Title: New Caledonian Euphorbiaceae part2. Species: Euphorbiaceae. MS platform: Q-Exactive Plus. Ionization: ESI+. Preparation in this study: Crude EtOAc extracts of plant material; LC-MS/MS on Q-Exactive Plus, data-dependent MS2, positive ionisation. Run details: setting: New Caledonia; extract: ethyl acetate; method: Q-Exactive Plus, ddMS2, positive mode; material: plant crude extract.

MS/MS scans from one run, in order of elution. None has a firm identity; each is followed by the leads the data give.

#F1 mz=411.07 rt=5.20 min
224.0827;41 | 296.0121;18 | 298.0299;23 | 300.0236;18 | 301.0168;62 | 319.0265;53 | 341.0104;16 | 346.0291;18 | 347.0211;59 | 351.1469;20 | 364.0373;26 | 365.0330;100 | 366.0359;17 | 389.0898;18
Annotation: No annotation.

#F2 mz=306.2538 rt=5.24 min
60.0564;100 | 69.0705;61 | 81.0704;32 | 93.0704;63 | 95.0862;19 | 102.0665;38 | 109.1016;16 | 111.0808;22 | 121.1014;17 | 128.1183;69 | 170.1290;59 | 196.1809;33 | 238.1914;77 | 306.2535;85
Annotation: By mass alone: 170.1290 C8H16N3O+, 128.1183 C6H14N3+, 111.0808 C7H11O+, 109.1016 C8H13+, 102.0665 C3H8N3O+, 95.0862 C7H11+, 93.0704 C7H9+, 81.0704 C6H9+, 69.0705 C5H9+.

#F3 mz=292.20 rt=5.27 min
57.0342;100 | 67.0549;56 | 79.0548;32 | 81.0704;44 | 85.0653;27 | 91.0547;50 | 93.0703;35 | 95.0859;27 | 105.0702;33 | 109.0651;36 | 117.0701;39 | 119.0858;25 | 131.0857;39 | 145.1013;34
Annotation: Ion formula probably C18H27O3+. The selected precursor is its M+1 isotope peak. Estimated probability 0.74.

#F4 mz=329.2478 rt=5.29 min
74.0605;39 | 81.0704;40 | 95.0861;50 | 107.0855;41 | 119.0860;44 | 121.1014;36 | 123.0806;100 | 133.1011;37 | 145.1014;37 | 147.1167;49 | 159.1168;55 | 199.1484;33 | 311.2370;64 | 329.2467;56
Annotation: By mass alone: 159.1168 C12H15+, 145.1014 C11H13+, 123.0806 C8H11O+, 119.0860 C9H11+, 107.0855 C8H11+, 95.0861 C7H11+, 81.0704 C6H9+, 74.0605 C3H8NO+.

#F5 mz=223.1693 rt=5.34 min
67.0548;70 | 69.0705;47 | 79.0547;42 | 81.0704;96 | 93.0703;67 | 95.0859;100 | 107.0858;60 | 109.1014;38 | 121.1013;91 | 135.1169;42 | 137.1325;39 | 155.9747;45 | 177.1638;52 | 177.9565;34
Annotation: By mass alone: 137.1325 C10H17+, 109.1014 C8H13+, 107.0858 C8H11+, 95.0859 C7H11+, 93.0703 C7H9+, 81.0704 C6H9+, 79.0547 C6H7+, 69.0705 C5H9+, 67.0548 C5H7+.

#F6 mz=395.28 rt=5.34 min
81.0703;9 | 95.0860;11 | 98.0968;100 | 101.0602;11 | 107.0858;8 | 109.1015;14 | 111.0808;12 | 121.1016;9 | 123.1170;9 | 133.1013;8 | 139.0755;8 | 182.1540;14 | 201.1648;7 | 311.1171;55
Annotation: By mass alone: 123.1170 C9H15+, 111.0808 C7H11O+, 109.1015 C8H13+, 107.0858 C8H11+, 101.0602 C5H9O2+, 98.0968 C6H12N+, 95.0860 C7H11+, 81.0703 C6H9+.

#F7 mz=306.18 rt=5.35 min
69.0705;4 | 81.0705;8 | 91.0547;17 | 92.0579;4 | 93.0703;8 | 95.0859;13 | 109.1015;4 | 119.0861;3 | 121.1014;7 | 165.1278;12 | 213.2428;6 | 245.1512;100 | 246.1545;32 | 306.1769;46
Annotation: By mass alone: 165.1278 C11H17O+, 95.0859 C7H11+, 93.0703 C7H9+, 91.0547 C7H7+, 81.0705 C6H9+. Commonly read as 91.0547 (benzyl or tropylium), though other structures fit.

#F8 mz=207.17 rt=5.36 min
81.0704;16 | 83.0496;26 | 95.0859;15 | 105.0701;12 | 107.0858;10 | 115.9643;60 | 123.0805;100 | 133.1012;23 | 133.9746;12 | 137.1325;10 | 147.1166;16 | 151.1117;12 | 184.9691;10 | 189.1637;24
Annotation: No annotation.

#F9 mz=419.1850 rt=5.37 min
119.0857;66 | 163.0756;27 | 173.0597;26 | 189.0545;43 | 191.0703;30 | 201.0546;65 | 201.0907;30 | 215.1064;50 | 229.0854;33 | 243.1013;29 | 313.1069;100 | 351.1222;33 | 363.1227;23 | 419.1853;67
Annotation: By mass alone: 119.0857 C9H11+.

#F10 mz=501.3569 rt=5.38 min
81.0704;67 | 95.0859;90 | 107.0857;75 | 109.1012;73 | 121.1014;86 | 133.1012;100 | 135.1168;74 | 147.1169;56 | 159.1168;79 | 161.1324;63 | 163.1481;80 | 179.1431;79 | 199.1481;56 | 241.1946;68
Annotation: By mass alone: 163.1481 C12H19+, 161.1324 C12H17+, 159.1168 C12H15+, 109.1012 C8H13+, 107.0857 C8H11+, 95.0859 C7H11+, 81.0704 C6H9+.

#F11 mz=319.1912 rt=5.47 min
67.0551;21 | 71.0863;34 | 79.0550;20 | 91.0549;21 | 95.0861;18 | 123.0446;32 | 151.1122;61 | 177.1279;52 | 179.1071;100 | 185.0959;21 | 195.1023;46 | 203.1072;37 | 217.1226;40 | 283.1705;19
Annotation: By mass alone: 151.1122 C10H15O+, 123.0446 C7H7O2+, 95.0861 C7H11+, 91.0549 C7H7+. Commonly read as 91.0549 (benzyl or tropylium), though other structures fit.

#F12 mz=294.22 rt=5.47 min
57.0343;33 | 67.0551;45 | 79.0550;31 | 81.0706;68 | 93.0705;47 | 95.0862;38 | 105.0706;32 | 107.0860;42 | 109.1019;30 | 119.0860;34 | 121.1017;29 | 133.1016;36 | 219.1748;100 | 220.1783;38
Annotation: By mass alone: 119.0860 C9H11+, 109.1019 C8H13+, 107.0860 C8H11+, 105.0706 C8H9+, 95.0862 C7H11+, 93.0705 C7H9+, 81.0706 C6H9+, 79.0550 C6H7+.

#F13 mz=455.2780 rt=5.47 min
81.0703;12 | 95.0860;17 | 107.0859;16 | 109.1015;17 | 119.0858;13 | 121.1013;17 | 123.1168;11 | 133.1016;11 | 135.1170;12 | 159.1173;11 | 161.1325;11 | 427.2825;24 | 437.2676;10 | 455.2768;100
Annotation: By mass alone: 161.1325 C12H17+, 159.1173 C12H15+, 123.1168 C9H15+, 119.0858 C9H11+, 109.1015 C8H13+, 107.0859 C8H11+, 95.0860 C7H11+, 81.0703 C6H9+.

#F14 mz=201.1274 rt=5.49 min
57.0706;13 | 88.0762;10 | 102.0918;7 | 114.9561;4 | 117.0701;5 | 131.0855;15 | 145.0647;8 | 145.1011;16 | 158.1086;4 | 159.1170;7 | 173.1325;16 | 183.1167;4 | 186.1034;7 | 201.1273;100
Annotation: By mass alone: 173.1325 C13H17+, 159.1170 C12H15+, 145.1011 C11H13+, 131.0855 C10H11+, 117.0701 C9H9+, 57.0706 C4H9+.

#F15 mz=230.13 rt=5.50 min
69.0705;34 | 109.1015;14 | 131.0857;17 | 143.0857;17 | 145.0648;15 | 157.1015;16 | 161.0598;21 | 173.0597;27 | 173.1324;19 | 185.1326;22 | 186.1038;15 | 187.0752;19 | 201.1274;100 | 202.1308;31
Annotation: By mass alone: 173.1324 C13H17+, 157.1015 C12H13+, 143.0857 C11H11+, 131.0857 C10H11+, 109.1015 C8H13+, 69.0705 C5H9+.
